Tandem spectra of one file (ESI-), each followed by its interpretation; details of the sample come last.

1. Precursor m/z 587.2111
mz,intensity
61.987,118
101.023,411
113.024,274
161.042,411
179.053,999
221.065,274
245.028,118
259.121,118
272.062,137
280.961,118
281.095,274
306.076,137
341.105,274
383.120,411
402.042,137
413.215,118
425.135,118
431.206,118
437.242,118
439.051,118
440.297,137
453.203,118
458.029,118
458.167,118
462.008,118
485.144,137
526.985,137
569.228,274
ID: Ion formula probably C30H35O12-. Retention 7.9 min.

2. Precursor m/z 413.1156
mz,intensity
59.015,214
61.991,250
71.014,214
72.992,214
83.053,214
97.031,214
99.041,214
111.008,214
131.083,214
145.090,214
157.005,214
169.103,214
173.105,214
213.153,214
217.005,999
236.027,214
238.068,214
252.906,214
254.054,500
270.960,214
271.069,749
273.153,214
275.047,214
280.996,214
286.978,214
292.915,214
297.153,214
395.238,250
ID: By mass alone: 72.992 C2HO3-, 71.014 C3H3O2-, 59.015 C2H3O2-. Candidate ion formulas, none certain: C21H21N2O5S- (60% of fragment height). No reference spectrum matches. Retention 8.0 min.

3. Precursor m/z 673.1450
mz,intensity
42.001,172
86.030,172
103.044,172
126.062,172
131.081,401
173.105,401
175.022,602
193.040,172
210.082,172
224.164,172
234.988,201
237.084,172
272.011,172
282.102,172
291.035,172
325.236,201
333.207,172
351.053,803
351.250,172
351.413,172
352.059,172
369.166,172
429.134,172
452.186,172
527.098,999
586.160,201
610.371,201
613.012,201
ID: Neutral losses: C6H10O4 to 527.098. No confident formula. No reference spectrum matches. Retention 8.1 min.

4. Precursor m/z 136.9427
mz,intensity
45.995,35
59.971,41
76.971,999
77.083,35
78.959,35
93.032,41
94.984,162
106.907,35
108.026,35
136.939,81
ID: Likely inorganic or metal-containing ion. Retention 8.3 min.

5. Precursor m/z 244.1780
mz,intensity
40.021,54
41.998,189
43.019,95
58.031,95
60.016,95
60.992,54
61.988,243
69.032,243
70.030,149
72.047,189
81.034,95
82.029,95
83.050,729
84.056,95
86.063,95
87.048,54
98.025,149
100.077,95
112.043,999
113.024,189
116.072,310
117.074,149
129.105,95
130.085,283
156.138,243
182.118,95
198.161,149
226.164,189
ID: By mass alone: 86.063 C4H8NO-, 43.019 C2H3O-, 40.021 C2H2N-. No confident formula. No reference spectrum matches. Retention 8.8 min.

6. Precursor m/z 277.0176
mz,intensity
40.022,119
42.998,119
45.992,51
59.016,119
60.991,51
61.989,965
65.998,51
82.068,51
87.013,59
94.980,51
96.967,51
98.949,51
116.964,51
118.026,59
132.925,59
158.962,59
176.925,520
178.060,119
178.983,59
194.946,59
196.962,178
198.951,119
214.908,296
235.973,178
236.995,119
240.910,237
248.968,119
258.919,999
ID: By mass alone: 82.068 C5H8N-, 59.016 C2H3O2-. No confident formula. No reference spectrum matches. Retention 9.6 min.

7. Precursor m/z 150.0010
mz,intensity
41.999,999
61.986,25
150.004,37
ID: Candidate ion formulas, none certain: C7H4NOS- (59% of fragment height). The first would be C7H5NOS as [M-H]-. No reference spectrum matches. Retention 9.7 min.

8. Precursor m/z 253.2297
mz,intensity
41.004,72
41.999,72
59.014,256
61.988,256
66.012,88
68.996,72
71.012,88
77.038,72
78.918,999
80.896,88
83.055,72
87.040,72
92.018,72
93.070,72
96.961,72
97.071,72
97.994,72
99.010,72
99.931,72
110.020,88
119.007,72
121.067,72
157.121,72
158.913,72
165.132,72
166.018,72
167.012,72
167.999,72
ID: By mass alone: 41.004 C2HO-. No confident formula. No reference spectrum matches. Retention 9.9 min.

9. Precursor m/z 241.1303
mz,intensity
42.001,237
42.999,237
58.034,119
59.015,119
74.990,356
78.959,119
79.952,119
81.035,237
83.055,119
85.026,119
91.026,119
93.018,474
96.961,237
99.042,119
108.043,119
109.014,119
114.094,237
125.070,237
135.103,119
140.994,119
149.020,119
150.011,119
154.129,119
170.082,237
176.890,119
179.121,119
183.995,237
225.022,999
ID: By mass alone: 135.103 C6H15O3-. No confident formula. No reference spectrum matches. Retention 10.0 min.

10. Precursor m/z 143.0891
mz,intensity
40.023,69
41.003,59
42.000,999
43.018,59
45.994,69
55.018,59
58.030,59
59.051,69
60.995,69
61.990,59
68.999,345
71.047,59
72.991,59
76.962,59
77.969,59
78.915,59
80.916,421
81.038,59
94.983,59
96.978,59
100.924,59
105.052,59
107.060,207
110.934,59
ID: No confident formula. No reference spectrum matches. Retention 10.1 min.

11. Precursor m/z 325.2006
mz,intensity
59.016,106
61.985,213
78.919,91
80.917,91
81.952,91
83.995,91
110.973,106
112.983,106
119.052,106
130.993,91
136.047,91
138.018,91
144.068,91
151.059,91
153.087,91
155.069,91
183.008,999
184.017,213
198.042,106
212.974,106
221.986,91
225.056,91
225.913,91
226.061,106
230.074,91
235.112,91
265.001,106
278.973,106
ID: Ion formula probably C18H29O5-. This spectrum alone may not be enough to confirm it. Retention 10.1 min.

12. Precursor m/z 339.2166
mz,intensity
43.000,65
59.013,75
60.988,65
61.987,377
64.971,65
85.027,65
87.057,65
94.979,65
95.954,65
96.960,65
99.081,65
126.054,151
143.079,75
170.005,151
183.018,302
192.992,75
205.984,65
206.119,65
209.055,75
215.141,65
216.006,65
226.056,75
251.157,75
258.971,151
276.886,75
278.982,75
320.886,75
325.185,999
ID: By mass alone: 87.057 C3H7N2O-, 59.013 C2H3O2-. No confident formula. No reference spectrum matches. Retention 10.1 min.

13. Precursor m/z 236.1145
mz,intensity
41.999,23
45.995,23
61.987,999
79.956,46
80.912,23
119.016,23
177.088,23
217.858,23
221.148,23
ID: Candidate ion formulas, none certain: C9H18NO6- (38% of fragment height). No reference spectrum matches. Retention 10.1 min.

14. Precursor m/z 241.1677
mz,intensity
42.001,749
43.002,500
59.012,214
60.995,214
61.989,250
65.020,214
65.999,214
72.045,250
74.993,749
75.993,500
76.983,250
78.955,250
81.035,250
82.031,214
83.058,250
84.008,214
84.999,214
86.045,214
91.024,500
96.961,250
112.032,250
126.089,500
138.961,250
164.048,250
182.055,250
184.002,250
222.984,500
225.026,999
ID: By mass alone: 84.008 C3H2NO2-, 82.031 C4H4NO-, 72.045 C3H6NO-. No confident formula. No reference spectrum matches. Retention 10.1 min.

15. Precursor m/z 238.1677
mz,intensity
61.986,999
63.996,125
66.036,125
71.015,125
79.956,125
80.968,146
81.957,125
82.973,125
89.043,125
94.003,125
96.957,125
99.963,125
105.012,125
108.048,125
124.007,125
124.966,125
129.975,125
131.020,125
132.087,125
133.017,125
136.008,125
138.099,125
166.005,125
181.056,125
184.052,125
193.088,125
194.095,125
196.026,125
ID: No confident formula. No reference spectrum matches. Retention 10.1 min.

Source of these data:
Organism or sample type: Haliotis discus hannai
Acquired on: ABI Sciex 5600 TripleTOF
Study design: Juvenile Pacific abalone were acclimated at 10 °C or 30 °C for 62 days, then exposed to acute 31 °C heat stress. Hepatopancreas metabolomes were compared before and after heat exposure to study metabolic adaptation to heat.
Preparation in this study: Hepatopancreas of three pooled abalones ground in liquid nitrogen, extracted with methanol:acetonitrile:water 2:2:1, dried and reconstituted; HILIC UHPLC (BEH Amide) on TripleTOF 6600, positive and negative mode.
Sample metadata: acclimation: 30 °C for 62 days; method: negative ion mode, HILIC; treatment: 31 °C acute heat for 3 hours; material: hepatopancreas
Dataset: Metabolomics Adaptation of Juvenile Pacific Abalone Haliotis discus hannai to Heat Stress
Accession: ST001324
